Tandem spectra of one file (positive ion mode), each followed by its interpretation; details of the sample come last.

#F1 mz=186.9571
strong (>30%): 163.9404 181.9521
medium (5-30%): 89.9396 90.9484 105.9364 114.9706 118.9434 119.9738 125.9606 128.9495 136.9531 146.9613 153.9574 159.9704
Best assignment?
Likely inorganic or metal-containing ion. Estimated probability 0.80. Observed at 11.1 min.

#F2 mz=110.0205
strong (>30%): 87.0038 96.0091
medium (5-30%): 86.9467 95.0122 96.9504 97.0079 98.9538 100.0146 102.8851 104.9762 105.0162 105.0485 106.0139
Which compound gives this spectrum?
Reads as magnesium adduct ion (MgC2H4N3O+). A better scan would help confirm this. Estimated probability 0.90. Observed at 11.2 min.

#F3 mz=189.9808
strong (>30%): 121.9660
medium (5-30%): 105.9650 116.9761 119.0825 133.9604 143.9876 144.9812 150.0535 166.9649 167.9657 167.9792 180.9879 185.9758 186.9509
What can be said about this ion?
Likely inorganic or metal-containing ion. Estimated probability 0.80. Observed at 11.2 min.

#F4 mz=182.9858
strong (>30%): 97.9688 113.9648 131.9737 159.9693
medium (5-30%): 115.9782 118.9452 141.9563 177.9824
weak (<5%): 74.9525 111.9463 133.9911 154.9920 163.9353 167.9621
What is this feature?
Likely inorganic or metal-containing ion. Estimated probability 0.80. Observed at 11.3 min.

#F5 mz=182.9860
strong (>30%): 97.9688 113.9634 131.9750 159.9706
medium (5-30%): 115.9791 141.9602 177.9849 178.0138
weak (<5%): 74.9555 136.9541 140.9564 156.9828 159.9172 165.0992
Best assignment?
Likely inorganic or metal-containing ion. Estimated probability 0.80. Observed at 11.3 min.

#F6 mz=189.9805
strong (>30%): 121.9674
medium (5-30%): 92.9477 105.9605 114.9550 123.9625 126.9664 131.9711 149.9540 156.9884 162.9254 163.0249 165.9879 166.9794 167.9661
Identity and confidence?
Likely inorganic or metal-containing ion. Estimated probability 0.65. Observed at 11.3 min.

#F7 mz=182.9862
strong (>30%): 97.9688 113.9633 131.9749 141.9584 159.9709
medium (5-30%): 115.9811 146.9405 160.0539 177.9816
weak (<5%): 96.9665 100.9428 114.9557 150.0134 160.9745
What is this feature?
Likely inorganic or metal-containing ion. Estimated probability 0.80. Observed at 11.3 min.

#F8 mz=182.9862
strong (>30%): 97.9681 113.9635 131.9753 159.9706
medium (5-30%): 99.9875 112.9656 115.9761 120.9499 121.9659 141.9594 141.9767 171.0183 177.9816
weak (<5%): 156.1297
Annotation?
Likely inorganic or metal-containing ion. Estimated probability 0.80. Observed at 11.3 min.

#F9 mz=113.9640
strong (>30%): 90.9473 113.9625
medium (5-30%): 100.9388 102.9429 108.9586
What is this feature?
Reads as iron adduct ion (FeC2H4NO+). A better scan would help confirm this. Estimated probability 0.94. Observed at 11.3 min.

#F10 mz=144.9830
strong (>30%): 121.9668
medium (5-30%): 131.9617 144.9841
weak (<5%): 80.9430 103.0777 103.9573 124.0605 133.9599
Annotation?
Likely inorganic or metal-containing ion. A better scan would help confirm this. Estimated probability 0.62. Observed at 11.6 min.

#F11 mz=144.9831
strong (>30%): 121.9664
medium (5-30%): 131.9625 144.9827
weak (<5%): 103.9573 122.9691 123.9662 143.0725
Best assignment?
Likely inorganic or metal-containing ion. Estimated probability 0.80. Observed at 11.6 min.

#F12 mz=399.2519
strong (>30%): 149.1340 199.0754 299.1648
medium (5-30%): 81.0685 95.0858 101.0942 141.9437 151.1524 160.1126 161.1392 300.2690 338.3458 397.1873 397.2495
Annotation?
Ion formula probably C18H40O7P+. Much of the strong signal is not assigned to this ion. Observed at 11.6 min.

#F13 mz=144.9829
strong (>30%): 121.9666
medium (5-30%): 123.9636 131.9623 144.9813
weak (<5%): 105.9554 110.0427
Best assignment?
Likely inorganic or metal-containing ion. Estimated probability 0.80. Observed at 11.7 min.

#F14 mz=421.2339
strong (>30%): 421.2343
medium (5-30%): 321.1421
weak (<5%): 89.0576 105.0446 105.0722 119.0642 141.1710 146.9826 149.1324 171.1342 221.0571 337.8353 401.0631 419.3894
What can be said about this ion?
Composition C18H39NaO7P+; not identified further. Observed at 11.7 min.

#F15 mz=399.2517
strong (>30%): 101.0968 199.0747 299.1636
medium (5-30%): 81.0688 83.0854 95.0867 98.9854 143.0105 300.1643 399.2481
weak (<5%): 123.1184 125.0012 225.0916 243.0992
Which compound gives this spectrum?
Ion formula probably C18H40O7P+. Likely class: Organic phosphoric acids and derivatives. A better scan would help confirm this. Estimated probability 0.85. Observed at 11.7 min.
Peak assignments: 83.0854 C6H11+; 95.0867 C7H11+; 98.9854 H4O4P+; 101.0968 C6H13O+; 143.0105 C2H8O5P+; 243.0992 C8H20O6P+ (C10H20O lost); 299.1636 C12H28O6P+ (C6H12O lost); 399.2481 precursor

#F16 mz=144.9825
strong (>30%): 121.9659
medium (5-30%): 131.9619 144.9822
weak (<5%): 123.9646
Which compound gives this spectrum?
Likely inorganic or metal-containing ion. Estimated probability 0.80. Observed at 11.7 min.

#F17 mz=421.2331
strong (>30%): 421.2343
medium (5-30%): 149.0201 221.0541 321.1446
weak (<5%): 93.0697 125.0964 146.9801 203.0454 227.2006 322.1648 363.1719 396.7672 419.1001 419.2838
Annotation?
Tentatively Tri(butoxyethyl)phosphate, CCCCOCCOP(=O)(OCCOCCCC)OCCOCCCC (C18H39O7P, [M+Na]+). Observed at 11.7 min.

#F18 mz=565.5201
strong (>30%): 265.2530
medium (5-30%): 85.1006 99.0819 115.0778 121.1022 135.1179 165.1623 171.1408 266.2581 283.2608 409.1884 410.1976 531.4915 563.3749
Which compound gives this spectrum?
Composition C36H69O4+; not identified further. Observed at 11.7 min.

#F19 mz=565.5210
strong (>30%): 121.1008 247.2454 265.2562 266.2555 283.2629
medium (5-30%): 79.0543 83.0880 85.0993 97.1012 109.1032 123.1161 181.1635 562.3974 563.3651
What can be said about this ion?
Composition C36H69O4+; not identified further. Much of the strong signal is not assigned to this ion. Observed at 11.7 min.

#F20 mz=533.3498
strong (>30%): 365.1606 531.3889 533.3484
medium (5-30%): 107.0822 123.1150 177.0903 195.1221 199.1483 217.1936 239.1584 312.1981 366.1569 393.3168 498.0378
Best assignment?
Low-mass fragments fit 107.0822 C3H11N2O2+. Formula: undetermined. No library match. Observed at 11.8 min.

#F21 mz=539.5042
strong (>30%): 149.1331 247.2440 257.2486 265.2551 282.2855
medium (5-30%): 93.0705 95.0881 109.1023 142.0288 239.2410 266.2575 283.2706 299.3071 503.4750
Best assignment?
Ion formula probably C34H67O4+. Observed at 11.8 min.

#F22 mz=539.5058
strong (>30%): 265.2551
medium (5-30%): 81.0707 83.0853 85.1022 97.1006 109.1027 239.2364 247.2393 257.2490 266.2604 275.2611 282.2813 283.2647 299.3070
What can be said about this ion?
Ion formula probably C34H67O4+. A better scan would help confirm this. Observed at 11.9 min.

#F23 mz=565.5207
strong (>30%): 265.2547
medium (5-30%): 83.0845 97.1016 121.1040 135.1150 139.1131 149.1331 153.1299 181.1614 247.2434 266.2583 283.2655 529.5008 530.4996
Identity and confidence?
Composition C36H69O4+; not identified further. A better scan would help confirm this. Observed at 11.9 min.

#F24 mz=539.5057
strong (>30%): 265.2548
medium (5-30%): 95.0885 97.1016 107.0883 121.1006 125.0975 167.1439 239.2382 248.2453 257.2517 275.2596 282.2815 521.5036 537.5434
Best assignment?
Ion formula probably C34H67O4+. A better scan would help confirm this. Observed at 11.9 min.

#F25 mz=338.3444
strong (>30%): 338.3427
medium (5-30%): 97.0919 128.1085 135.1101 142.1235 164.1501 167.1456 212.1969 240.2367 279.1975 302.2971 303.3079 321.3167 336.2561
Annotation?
Ion formula probably C22H44NO+. A better scan would help confirm this. Observed at 11.9 min.

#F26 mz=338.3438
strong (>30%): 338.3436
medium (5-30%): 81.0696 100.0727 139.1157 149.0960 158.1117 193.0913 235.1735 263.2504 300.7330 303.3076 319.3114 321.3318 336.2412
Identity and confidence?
Ion formula probably C22H44NO+. A better scan would help confirm this. Much of the strong signal is not assigned to this ion. Observed at 12.0 min.

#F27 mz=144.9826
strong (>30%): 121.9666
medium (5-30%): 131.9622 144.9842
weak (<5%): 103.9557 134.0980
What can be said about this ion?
Reads as chromium adduct ion (CrC2H7NO3+). Estimated probability 0.86. Observed at 12.0 min.

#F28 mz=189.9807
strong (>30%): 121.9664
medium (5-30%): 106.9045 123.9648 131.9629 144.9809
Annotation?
Likely inorganic or metal-containing ion. Estimated probability 0.80. Observed at 12.2 min.

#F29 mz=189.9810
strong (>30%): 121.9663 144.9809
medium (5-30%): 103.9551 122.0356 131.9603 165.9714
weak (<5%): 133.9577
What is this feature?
Likely inorganic or metal-containing ion. Estimated probability 0.80. Observed at 12.3 min.

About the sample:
Organism or sample type: Homo sapiens
Mass spectrometer: maXis
Sample metadata: material: feces (swab extract); extract: 90% ethanol-water
Dataset: AMG Veg 500 09222016
Accession: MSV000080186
